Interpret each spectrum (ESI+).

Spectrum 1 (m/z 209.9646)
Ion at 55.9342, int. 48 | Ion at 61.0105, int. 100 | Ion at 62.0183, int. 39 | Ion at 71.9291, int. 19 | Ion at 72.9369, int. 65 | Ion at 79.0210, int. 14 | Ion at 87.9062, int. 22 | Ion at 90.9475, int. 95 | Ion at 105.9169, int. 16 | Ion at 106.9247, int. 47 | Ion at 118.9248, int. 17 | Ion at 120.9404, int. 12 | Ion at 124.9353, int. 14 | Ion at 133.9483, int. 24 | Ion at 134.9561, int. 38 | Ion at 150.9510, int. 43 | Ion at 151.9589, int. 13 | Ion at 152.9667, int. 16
Reads as inorganic or metal-containing ion. Confidence 0.80. Retention 1.0 min.

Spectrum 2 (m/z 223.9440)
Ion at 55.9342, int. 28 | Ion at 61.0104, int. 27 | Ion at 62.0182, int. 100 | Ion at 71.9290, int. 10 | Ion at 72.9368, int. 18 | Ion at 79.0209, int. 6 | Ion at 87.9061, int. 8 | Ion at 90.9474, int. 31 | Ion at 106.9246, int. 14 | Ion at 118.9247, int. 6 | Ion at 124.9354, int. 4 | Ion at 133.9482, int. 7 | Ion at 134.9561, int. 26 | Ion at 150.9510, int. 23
Reads as inorganic or metal-containing ion. Confidence 0.80. Retention 1.0 min.

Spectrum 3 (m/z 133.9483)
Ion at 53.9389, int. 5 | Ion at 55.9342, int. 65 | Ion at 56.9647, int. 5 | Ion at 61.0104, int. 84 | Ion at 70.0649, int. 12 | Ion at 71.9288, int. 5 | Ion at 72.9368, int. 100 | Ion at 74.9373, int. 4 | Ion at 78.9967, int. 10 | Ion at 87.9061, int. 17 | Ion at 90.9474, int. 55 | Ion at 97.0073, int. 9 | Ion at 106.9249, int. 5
Reads as inorganic or metal-containing ion. Confidence 0.80. Retention 1.1 min.

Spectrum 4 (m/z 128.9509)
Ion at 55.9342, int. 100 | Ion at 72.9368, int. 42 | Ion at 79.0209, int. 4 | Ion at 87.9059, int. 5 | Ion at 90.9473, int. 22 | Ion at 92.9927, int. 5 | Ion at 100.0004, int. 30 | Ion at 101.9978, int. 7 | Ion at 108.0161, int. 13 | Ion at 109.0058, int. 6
Reads as inorganic or metal-containing ion. Confidence 0.80. Retention 1.1 min.

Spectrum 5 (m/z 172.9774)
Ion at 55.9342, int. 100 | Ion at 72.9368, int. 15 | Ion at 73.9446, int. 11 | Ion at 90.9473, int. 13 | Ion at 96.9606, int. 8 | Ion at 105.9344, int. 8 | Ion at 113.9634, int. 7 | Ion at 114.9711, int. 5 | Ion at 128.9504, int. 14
Reads as inorganic or metal-containing ion. Confidence 0.80. Retention 1.1 min.

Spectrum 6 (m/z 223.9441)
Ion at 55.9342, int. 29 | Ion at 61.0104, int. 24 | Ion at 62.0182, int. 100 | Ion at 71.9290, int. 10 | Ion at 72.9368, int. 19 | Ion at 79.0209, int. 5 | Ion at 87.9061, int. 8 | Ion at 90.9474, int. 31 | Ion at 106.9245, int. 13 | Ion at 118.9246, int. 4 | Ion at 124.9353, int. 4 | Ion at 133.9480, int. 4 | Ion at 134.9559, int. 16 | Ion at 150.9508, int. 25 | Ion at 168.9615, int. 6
Reads as inorganic or metal-containing ion. Confidence 0.80. Retention 1.1 min.

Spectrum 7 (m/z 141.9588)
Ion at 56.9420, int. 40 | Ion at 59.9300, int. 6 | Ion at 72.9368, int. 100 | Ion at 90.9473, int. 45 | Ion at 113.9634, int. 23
Reads as inorganic or metal-containing ion. Confidence 0.80. Retention 1.1 min.

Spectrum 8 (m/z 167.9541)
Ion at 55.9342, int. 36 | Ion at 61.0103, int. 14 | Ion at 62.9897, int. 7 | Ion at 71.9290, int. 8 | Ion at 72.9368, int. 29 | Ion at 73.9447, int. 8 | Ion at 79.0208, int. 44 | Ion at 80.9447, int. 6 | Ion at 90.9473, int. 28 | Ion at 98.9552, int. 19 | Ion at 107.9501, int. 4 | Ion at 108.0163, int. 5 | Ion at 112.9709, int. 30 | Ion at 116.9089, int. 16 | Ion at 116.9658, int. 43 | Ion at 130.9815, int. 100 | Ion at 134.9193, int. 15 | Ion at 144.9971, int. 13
Reads as inorganic or metal-containing ion. Confidence 0.80. Retention 1.1 min.

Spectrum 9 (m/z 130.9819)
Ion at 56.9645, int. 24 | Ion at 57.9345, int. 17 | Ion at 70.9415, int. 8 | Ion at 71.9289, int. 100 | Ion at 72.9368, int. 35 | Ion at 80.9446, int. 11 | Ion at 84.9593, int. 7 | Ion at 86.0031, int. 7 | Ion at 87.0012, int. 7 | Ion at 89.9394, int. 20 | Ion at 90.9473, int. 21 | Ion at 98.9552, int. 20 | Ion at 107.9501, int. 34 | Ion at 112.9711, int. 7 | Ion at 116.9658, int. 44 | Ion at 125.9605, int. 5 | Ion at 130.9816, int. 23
Reads as inorganic or metal-containing ion. Confidence 0.80. Retention 1.1 min.

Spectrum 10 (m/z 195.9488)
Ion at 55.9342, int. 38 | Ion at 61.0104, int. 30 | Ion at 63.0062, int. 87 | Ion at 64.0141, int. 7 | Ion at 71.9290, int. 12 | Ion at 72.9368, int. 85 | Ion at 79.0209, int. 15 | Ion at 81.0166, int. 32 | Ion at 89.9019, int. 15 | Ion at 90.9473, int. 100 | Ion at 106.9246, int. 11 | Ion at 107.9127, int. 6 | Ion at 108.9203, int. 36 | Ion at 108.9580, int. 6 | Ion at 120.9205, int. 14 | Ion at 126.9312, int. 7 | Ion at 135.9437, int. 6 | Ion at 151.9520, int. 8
Reads as inorganic or metal-containing ion. Confidence 0.65. Retention 1.1 min.

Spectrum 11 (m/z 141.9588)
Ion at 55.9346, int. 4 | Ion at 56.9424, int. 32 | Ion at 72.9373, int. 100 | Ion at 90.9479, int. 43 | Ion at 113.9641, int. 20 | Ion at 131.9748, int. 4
Reads as inorganic or metal-containing ion. Confidence 0.80. Retention 1.1 min.

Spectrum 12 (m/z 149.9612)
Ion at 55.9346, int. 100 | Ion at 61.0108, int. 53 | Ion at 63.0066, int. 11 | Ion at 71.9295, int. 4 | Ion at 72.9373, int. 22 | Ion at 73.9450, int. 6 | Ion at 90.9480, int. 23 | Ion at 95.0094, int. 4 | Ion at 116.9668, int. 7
Reads as inorganic or metal-containing ion. Confidence 0.80. Retention 1.1 min.

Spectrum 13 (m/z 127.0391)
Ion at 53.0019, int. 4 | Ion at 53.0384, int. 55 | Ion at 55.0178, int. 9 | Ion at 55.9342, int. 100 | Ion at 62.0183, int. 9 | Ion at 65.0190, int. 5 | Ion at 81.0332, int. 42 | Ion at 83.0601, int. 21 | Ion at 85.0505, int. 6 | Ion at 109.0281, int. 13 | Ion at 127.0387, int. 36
The ion is C6H7O3+. Retention 1.1 min.

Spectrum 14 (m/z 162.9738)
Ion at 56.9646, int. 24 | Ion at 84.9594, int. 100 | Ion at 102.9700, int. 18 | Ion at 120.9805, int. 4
Reads as inorganic or metal-containing ion. Confidence 0.80. Retention 1.1 min.

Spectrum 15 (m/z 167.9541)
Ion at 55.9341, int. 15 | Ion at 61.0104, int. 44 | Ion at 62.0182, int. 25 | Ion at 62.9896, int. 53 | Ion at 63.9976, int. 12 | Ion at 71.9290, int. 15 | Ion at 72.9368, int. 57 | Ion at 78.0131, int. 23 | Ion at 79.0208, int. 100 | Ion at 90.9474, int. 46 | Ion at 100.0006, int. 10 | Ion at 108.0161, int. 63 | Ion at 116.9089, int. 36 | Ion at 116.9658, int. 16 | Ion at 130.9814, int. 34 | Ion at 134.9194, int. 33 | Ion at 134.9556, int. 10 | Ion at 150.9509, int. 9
Reads as inorganic or metal-containing ion. This scan alone may not settle the call. Confidence 0.78. Retention 1.1 min.

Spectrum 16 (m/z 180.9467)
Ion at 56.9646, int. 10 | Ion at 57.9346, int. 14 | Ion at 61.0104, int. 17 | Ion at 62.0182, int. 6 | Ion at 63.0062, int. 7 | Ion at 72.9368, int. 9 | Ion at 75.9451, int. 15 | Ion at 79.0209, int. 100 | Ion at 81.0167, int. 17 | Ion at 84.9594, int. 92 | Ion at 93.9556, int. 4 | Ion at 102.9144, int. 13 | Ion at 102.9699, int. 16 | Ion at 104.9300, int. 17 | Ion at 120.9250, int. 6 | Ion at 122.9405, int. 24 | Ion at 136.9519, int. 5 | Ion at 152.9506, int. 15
Reads as inorganic or metal-containing ion. Confidence 0.80. Retention 1.1 min.

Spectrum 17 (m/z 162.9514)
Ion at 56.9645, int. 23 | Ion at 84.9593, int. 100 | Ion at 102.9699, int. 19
Reads as inorganic or metal-containing ion. Confidence 0.80. Retention 1.2 min.

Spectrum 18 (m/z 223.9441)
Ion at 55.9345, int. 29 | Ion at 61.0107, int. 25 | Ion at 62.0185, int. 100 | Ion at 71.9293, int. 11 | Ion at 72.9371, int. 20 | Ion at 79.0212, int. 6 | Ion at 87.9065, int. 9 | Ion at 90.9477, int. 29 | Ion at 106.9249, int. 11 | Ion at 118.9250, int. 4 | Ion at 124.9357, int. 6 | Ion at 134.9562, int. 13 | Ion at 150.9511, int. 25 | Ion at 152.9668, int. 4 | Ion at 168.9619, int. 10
Reads as inorganic or metal-containing ion. Confidence 0.80. Retention 1.2 min.

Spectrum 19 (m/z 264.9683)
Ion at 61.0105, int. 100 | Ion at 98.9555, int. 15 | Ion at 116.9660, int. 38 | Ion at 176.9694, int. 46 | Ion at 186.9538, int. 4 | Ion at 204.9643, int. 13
Reads as inorganic or metal-containing ion. Confidence 0.80. Retention 1.2 min.

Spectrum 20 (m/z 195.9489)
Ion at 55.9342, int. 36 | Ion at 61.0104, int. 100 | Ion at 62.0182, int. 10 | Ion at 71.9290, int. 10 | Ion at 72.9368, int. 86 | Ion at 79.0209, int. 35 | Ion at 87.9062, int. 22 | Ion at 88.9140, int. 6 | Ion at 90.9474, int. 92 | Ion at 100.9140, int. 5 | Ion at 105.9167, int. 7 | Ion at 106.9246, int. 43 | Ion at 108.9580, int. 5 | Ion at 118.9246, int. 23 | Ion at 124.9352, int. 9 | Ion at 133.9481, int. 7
Reads as inorganic or metal-containing ion. Confidence 0.80. Retention 1.2 min.

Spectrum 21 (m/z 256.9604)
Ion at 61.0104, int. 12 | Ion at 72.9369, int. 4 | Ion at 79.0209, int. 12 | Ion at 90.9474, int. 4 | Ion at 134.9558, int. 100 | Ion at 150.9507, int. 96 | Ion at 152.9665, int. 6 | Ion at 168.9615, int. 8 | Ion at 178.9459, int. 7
Reads as inorganic or metal-containing ion. Confidence 0.80. Retention 1.2 min.

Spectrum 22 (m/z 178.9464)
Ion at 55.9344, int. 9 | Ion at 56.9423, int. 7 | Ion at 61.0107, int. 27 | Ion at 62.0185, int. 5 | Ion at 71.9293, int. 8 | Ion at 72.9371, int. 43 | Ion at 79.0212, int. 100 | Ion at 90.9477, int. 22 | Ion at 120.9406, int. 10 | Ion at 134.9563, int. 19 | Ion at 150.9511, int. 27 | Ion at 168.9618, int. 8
Reads as inorganic or metal-containing ion. Confidence 0.80. Retention 1.2 min.

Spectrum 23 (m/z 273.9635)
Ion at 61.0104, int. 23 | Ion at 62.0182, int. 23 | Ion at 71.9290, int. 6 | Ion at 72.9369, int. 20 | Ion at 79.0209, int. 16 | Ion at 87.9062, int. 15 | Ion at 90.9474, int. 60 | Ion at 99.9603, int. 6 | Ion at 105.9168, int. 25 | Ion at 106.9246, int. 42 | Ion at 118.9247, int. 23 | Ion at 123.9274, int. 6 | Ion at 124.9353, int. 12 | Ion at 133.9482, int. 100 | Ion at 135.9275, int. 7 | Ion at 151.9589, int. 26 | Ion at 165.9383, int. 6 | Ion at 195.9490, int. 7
Reads as inorganic or metal-containing ion. Confidence 0.80. Retention 1.2 min.

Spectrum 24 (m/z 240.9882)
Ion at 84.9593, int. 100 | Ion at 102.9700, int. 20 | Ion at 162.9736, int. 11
Reads as inorganic or metal-containing ion. Confidence 0.80. Retention 1.2 min.

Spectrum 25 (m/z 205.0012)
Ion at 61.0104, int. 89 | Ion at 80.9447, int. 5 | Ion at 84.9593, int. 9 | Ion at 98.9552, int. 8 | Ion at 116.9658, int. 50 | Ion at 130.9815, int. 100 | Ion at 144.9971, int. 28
Reads as inorganic or metal-containing ion. Confidence 0.80. Retention 1.2 min.

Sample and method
Method: Orbitrap ID-X, LC-MS/MS
Run type: blank
Title: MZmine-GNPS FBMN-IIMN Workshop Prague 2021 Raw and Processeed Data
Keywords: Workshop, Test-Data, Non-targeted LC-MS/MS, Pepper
